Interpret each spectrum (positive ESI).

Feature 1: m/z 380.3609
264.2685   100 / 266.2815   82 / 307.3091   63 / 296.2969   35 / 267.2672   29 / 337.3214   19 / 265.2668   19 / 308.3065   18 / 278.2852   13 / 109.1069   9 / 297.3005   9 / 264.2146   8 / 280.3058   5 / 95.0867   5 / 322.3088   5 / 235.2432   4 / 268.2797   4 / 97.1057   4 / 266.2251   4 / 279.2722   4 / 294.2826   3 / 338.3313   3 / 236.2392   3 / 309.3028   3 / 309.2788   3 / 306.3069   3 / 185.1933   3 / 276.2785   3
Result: Tentative formulas, best first: C23H46N3O+, score 0.25. Eluted at 6.1 min.

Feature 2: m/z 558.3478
504.3112   100 "C29H46NO4S+ loss of 3 H2O" / 379.2950   45 / 505.3143   39 / 241.1989   26 "C15H29S+" / 253.1993   24 "C16H29S+" / 145.1023   22 "C11H13+" / 213.1632   17 "C16H21+" / 250.1086   17 / 126.0219   16 "C2H8NO3S+" / 199.1509   16 "C12H23S+" / 159.1121   15 / 171.1226   14 / 227.1783   14 "C17H23+" / 506.3206   13 / 173.1349   11 "C10H21S+" / 107.0890   11 / 225.1590   10 / 380.3046   10 / 157.1025   8 "C12H13+" / 185.1329   8 "C14H17+" / 201.1646   8 "C15H21+" / 281.2208   7 / 215.1806   7 / 231.1809   7 / 109.0977   7 / 271.2030   7 "C19H27O+" / 222.0832   7 / 123.1171   7 "C9H15+"
Result: [M+H]+ of C29H51NO7S; a weak lead is CC(CCCC(C)C1CCC2C3C(O)CC4CC(O)CCC4(C)C3CC(O)C12C)C(=O)NCCS(=O)(=O)O or something close to it. Likely class: Steroids and steroid derivatives. Estimated probability 0.50. Eluted at 4.9 min.
Structure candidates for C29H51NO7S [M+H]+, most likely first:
- CC(CCCC(C)C1CCC2C3C(O)CC4CC(O)CCC4(C)C3CC(O)C12C)C(=O)NCCS(=O)(=O)O: 0.40
- CC(CCCC(C)C1CCC2C3C(O)CC4CC(O)CC(O)C4(C)C3CCC12C)C(=O)NCCS(=O)(=O)O: 0.06
- other: 0.54

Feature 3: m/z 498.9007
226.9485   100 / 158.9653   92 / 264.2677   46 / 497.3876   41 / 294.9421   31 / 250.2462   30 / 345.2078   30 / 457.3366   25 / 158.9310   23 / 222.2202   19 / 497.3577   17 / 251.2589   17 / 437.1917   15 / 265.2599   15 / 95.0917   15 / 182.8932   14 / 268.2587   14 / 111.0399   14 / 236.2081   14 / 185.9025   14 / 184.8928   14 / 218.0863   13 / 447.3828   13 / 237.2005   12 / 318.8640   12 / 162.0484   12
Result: Reads as inorganic or metal-containing ion. A better scan would help confirm this. Estimated probability 0.78. Eluted at 8.7 min.

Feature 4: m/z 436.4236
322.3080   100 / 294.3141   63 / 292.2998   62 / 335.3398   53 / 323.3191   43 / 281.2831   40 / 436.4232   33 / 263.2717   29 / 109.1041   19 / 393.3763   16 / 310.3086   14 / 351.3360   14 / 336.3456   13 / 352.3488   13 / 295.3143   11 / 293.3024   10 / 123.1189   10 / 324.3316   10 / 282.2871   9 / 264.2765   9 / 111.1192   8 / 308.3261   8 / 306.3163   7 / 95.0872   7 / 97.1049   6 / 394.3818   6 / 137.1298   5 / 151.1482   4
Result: Tentative formulas, best first: C27H54N3O+, score 0.34. Eluted at 6.8 min.

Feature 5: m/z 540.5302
256.2606   100 "C16H34NO+" / 311.2934   64 "C20H39O2+" / 540.5350   45 "precursor" / 312.2975   27 / 257.2664   21 / 200.9442   18 / 284.3006   17 / 274.2712   15 "C16H36NO2+" / 285.2944   12 / 302.3068   9 "C18H40NO2+" / 283.2437   9 / 184.0799   8 / 537.3802   8 / 213.2404   7 / 284.2536   7 / 147.1217   6 / 311.2442   6 / 425.3089   6 / 134.9914   6 / 158.9677   5 / 449.2510   5
Result: Best ion formula, uncertain: C34H70NO3+. A better scan would help confirm this. Estimated probability 0.76. Eluted at 7.9 min.

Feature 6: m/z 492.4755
236.2367   100 "C16H30N+" / 264.2680   30 "C18H34N+" / 237.2391   13 / 224.2348   13 "C15H30N+" / 254.2464   10 "C16H32NO+" / 282.2713   5 / 265.2729   4 / 184.8871   4 / 255.2423   4 / 490.4318   3 / 256.2693   3 / 252.2635   3 / 224.2066   3 / 267.7982   2 / 198.8981   2
Result: Tentatively the lipid Cer 32:1;O2 (C32H63NO3, [M+H-H2O]+). Estimated probability 0.65. Eluted at 8.9 min.

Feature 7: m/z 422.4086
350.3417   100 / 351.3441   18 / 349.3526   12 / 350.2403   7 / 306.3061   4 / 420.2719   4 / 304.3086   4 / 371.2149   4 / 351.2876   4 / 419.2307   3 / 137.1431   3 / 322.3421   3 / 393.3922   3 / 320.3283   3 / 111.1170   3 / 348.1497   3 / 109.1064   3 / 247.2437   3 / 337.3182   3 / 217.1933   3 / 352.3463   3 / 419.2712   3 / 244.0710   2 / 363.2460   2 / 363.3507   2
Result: Tentative formulas, best first: C26H52N3O+, score 0.18. Eluted at 6.5 min.

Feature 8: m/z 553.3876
313.1777   100 "C15H30NaO3S+" / 553.3884   28 "precursor" / 314.1883   13 / 313.1206   12 / 550.6352   11 / 158.9619   7 / 485.3498   7 / 216.9260   6 / 263.1895   6 / 226.9490   6 / 314.1538   5 / 551.2236   4 / 254.2533   4 / 315.1714   4 / 213.0085   4 / 238.1475   4 / 148.9347   3 / 97.0610   3 / 550.9866   3
Result: Best ion formula, uncertain: C30H58NaO5S+. A better scan would help confirm this. Estimated probability 0.69. Eluted at 8.9 min.
Structure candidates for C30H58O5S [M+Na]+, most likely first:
- Didodecyl 3,3'-sulphinylbispropionate, CCCCCCCCCCCCOC(=O)CC[S+]([O-])CCC(=O)OCCCCCCCCCCCC: 0.24
- other: 0.76

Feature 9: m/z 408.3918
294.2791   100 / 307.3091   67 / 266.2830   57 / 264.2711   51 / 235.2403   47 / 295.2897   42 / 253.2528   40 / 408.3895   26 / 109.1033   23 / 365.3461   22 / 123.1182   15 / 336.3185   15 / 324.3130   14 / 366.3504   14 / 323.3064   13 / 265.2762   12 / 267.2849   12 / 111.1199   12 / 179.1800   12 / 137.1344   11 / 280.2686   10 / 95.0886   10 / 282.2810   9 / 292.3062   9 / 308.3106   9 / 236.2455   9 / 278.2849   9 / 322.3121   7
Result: Tentative formulas, best first: C25H50N3O+, score 0.09. Eluted at 6.4 min.

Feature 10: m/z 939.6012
939.5963   100 "precursor" / 226.9589   15 / 937.5571   14 / 200.9594   7 / 378.9076   7 / 430.9069   6 / 362.9281   5 / 421.3118   5 / 435.3551   5 "C24H52O4P+" / 226.9277   5 / 654.5004   5 / 652.4780   5 / 525.3402   4 "C29H49O8+" / 469.2931   4 / 321.2918   4 / 328.8925   4 / 535.3760   4
Result: Tentatively the lipid PI 42:6 (C51H87O13P, [M+H]+). A better scan would help confirm this. Estimated probability 0.68. Eluted at 8.6 min.

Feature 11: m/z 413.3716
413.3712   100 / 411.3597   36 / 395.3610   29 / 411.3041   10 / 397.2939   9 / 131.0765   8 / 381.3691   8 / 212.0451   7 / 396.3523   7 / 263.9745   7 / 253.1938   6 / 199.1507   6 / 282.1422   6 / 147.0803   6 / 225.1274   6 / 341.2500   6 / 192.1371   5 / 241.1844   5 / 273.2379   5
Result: Tentative formulas, best first: C24H49N2O3+, score 0.86. If right, neutral C24H48N2O3, [M+H]+. Assuming C24H49N2O3+: assigned ions: 395.3610 C24H47N2O2+, 192.1371 C12H18NO+, 147.0803 C10H11O+. Neutral losses: H2O to 395.3610. Eluted at 5.8 min.

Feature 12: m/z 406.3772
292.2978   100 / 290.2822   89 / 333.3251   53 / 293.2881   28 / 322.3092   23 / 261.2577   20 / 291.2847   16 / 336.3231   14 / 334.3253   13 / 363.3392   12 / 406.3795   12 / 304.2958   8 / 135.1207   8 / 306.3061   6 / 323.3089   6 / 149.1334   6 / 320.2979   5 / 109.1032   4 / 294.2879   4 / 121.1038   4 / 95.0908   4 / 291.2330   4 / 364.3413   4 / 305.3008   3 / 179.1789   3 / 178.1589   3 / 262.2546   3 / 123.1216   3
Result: Tentative formulas, best first: C25H48N3O+, score 0.41. Eluted at 6.2 min.

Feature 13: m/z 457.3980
425.3730   100 "C25H49N2O3+ loss of CH4O" / 457.3982   86 "precursor" / 426.3748   27 / 425.3166   26 / 454.3649   5 / 455.3092   5 / 319.2154   4 / 341.1912   3 / 406.3409   3 / 427.3772   3 / 353.2014   3 / 455.3549   3 / 375.3138   3 / 265.2029   3 / 354.2142   3 / 139.1057   3 / 150.1069   3 / 212.0972   3 / 335.1613   3 / 387.2509   2
Result: Best ion formula, uncertain: C26H53N2O4+. Another ion of the same compound would help confirm this. Estimated probability 0.61. Eluted at 6.0 min.

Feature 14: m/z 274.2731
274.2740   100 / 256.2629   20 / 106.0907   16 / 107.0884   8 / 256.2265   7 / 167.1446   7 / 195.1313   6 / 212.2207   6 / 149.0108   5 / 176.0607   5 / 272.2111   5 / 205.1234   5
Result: The ion is C16H36NO2+. Eluted at 4.7 min.

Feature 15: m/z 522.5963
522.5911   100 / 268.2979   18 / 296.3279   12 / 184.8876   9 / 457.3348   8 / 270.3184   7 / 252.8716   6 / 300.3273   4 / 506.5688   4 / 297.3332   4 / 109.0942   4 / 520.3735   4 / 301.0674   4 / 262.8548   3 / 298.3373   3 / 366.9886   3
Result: Best ion formula, uncertain: C36H76N+. Eluted at 8.6 min.

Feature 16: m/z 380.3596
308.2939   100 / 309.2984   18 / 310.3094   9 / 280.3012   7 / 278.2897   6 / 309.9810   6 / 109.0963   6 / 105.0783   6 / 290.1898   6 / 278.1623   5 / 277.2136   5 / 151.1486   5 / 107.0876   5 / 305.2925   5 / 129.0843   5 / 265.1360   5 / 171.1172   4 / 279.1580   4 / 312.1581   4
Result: Tentative formulas, best first: C23H46N3O+, score 0.10. Eluted at 6.0 min.

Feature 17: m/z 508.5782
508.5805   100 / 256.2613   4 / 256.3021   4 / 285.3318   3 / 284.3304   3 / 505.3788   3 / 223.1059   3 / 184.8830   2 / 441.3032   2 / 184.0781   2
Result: Best ion formula, uncertain: C35H74N+. A better scan would help confirm this. Eluted at 8.5 min.

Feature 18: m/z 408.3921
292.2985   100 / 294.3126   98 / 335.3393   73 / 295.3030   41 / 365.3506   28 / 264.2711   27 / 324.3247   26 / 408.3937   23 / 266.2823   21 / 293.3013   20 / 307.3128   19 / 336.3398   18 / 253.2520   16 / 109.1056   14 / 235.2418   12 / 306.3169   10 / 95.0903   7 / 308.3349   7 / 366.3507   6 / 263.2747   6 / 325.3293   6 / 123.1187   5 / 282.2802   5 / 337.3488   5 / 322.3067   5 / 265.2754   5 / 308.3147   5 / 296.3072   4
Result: Tentative formulas, best first: C25H50N3O+, score 0.27. Eluted at 6.5 min.

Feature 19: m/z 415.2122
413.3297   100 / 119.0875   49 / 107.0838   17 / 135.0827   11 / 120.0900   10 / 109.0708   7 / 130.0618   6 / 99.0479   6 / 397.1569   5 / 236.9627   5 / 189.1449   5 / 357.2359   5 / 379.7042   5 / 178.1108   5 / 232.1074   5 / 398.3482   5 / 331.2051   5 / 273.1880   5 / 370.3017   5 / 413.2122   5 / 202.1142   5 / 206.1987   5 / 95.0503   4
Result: The ion is C24H31O6+. A better scan would help confirm this. Much of the strong signal is not assigned to this ion. Eluted at 5.4 min.

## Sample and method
Source given for the study: animalia
Instrument: maXis
Preparation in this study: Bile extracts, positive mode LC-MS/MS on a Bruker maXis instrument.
Method: positive mode LC-MS/MS, maXis
Material: bile
Project: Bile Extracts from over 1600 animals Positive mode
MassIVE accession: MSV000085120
